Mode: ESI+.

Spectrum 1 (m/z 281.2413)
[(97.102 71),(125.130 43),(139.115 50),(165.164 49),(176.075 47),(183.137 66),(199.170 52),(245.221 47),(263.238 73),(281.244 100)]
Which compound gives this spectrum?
Mass differences fit 2 H2O to 245.221. It comes off at 7.3 min.

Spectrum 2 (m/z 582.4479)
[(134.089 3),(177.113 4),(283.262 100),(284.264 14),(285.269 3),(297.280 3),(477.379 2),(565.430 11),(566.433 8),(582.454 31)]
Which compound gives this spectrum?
Candidate ion formulas, none certain: C30H65NO7P+ 0.17. It comes off at 7.6 min.

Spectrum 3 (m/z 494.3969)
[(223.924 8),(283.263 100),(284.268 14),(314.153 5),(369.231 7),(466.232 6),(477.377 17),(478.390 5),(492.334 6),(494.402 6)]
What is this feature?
Candidate ion formulas, none certain: C33H52NO2+ 0.18. It comes off at 7.6 min.

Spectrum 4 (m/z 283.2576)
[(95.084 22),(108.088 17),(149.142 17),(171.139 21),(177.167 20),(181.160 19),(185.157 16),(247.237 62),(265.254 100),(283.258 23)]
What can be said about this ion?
Mass differences fit 2 H2O to 247.237. It comes off at 7.7 min.

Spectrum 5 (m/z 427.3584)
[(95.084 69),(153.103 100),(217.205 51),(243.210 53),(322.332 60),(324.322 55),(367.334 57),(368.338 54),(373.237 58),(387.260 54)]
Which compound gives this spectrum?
Mass differences fit C2H4O2 to 367.334. It comes off at 7.8 min.

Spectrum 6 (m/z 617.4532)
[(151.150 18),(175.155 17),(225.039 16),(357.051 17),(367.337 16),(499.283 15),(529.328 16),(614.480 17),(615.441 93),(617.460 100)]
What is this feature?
Best ion formula, uncertain: C32H66NaO9+. This ion alone may not settle the call. It comes off at 7.9 min.

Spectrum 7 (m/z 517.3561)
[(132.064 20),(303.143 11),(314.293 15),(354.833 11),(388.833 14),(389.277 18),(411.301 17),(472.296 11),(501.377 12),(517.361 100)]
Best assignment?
Mass differences fit C2H7N to 472.296. By mass alone: 132.064 C5H10NO3+. It comes off at 8.1 min.

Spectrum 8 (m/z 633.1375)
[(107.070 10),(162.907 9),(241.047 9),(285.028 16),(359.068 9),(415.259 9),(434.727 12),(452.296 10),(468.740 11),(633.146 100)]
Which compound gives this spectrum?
Best ion formula, uncertain: C27H30NaO16+. This scan alone may not settle the call. It comes off at 8.2 min.

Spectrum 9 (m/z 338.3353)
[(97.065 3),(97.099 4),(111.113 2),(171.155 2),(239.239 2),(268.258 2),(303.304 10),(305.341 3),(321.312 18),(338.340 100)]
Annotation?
By mass alone: 97.099 C7H13+. It comes off at 8.4 min.

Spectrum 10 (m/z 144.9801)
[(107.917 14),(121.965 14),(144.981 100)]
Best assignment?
Likely inorganic or metal-containing ion. This scan alone may not settle the call. It comes off at 8.4 min.

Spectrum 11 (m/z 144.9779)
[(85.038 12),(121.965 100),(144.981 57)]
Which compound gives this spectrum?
Likely inorganic or metal-containing ion. This scan alone may not settle the call. It comes off at 8.5 min.

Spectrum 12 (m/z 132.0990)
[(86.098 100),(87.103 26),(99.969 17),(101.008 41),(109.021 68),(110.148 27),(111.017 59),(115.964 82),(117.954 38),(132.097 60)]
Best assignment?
Unassigned. It comes off at 8.7 min.

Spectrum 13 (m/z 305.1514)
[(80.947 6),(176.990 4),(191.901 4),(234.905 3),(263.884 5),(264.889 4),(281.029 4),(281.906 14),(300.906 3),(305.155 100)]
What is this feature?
Best ion formula, uncertain: C19H22NaO2+. This ion alone may not settle the call. It comes off at 9.0 min.

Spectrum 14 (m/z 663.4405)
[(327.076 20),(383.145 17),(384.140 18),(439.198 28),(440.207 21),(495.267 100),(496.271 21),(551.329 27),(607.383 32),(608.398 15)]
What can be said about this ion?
Mass differences fit C4H8 to 607.383. It comes off at 9.0 min.

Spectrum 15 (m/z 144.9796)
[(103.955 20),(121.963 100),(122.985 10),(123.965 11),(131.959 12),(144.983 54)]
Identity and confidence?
Likely inorganic or metal-containing ion. It comes off at 9.1 min.

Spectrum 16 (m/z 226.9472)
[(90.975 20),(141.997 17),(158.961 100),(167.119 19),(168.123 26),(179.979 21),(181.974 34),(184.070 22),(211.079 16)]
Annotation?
Likely inorganic or metal-containing ion. This scan alone may not settle the call. It comes off at 9.2 min.

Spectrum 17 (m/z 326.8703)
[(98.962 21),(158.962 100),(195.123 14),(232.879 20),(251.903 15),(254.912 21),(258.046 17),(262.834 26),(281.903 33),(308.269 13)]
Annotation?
Likely inorganic or metal-containing ion. This scan alone may not settle the call. It comes off at 9.3 min.

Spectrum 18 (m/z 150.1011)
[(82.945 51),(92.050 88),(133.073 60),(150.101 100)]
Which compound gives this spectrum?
Best ion formula, uncertain: C8H12N3+. This scan alone may not settle the call. It comes off at 9.4 min.

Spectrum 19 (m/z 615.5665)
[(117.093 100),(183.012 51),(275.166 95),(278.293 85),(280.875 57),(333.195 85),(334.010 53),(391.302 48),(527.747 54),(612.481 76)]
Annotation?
Candidate ion formulas, none certain: C36H75N2O5+ 0.08. It comes off at 9.5 min.

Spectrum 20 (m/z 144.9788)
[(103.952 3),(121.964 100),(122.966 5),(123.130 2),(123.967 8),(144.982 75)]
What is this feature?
Likely inorganic or metal-containing ion. This scan alone may not settle the call. It comes off at 9.6 min.

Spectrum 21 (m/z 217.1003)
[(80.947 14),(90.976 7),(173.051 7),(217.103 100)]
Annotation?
Likely inorganic or metal-containing ion. This scan alone may not settle the call. It comes off at 9.7 min.

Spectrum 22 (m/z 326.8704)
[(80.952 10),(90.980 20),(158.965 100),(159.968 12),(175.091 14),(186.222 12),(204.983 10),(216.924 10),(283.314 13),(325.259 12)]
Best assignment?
Likely inorganic or metal-containing ion. This scan alone may not settle the call. It comes off at 9.8 min.

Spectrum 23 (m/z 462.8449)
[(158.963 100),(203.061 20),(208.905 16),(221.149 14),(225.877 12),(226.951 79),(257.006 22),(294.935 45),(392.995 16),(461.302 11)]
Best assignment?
Likely inorganic or metal-containing ion. This scan alone may not settle the call. It comes off at 9.8 min.

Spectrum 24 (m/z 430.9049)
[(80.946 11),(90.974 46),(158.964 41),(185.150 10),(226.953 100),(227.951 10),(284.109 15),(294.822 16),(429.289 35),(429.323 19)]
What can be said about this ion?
Likely inorganic or metal-containing ion. It comes off at 9.9 min.

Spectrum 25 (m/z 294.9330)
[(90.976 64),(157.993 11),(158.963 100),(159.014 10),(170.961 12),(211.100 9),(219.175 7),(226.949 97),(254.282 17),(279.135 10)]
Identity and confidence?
Likely inorganic or metal-containing ion. It comes off at 9.9 min.

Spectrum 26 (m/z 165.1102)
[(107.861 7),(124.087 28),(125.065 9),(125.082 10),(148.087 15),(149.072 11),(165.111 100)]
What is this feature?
Best ion formula, uncertain: C6H14N4Na+. This scan alone may not settle the call. It comes off at 9.9 min.

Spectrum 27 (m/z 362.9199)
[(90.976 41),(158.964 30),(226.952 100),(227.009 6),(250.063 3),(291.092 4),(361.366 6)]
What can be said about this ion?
Likely inorganic or metal-containing ion. It comes off at 9.9 min.

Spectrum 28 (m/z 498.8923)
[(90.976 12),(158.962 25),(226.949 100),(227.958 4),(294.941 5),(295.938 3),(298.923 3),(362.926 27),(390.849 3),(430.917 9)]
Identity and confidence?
Likely inorganic or metal-containing ion. It comes off at 9.9 min.

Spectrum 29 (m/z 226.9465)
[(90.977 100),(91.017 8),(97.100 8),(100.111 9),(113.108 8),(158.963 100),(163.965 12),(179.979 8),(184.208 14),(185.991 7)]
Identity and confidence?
Likely inorganic or metal-containing ion. This scan alone may not settle the call. It comes off at 10.0 min.

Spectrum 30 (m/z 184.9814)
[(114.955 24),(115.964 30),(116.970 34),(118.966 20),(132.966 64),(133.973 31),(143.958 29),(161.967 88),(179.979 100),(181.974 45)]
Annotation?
Likely inorganic or metal-containing ion. It comes off at 10.0 min.

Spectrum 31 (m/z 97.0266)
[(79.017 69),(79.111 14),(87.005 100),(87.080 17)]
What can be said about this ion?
Best ion formula, uncertain: C3H6NaO2+. It comes off at 10.0 min.

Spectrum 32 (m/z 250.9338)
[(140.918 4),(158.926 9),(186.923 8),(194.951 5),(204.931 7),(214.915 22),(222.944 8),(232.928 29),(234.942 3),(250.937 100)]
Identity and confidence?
Likely inorganic or metal-containing ion. It comes off at 10.0 min.

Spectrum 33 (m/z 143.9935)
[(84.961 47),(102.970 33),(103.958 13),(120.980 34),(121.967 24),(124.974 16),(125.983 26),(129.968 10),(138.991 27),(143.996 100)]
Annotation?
Likely inorganic or metal-containing ion. It comes off at 10.0 min.

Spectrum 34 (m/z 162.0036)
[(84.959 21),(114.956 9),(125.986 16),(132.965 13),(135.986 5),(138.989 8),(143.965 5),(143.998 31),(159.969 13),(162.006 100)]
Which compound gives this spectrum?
Likely inorganic or metal-containing ion. This scan alone may not settle the call. It comes off at 10.0 min.

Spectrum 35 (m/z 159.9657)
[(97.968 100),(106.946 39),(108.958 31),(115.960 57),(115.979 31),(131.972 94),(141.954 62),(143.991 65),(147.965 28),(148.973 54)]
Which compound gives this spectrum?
Likely inorganic or metal-containing ion. This scan alone may not settle the call. It comes off at 10.0 min.

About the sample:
Organism: Homo sapiens
Acquired on: maXis
Study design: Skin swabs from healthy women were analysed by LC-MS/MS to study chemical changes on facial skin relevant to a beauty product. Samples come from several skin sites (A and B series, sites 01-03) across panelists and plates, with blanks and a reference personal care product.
This injection: method: C18 reverse phase, ESI positive, maXis; clinical group: healthy; extract: ethanol-water 1:1; material: facial skin swab
Title: Shiseido skin samples
